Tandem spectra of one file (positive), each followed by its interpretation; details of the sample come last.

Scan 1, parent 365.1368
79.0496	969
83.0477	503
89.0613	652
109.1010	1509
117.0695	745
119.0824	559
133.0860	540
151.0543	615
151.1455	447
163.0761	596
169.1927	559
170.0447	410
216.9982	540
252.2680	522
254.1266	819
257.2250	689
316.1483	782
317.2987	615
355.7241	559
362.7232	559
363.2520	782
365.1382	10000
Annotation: Ion formula probably C20H22NaO5+. This ion alone may not settle the call. RT = 4.6 min

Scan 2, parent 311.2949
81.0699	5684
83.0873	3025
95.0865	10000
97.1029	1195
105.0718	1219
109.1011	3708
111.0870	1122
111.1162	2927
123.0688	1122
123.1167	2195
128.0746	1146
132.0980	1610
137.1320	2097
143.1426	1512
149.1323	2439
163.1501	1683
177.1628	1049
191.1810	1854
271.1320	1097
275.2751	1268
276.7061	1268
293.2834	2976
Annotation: Composition C20H39O2+; not identified further. RT = 4.7 min

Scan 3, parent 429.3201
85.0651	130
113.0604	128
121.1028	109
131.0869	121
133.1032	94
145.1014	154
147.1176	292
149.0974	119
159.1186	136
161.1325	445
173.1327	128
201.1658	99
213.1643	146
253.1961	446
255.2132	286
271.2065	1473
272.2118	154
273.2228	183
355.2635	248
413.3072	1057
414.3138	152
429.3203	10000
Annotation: Ion formula probably C22H46NaO6+. This ion alone may not settle the call. RT = 4.7 min

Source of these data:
Sample origin: Homo sapiens
Instrument: maXis
Preparation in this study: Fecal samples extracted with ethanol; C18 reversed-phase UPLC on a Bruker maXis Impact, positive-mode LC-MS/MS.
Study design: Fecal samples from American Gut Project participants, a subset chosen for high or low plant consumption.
Extract: ethanol
Material: feces
Method: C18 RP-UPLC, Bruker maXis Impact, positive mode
Data set: AGP high/low plant consumption subset
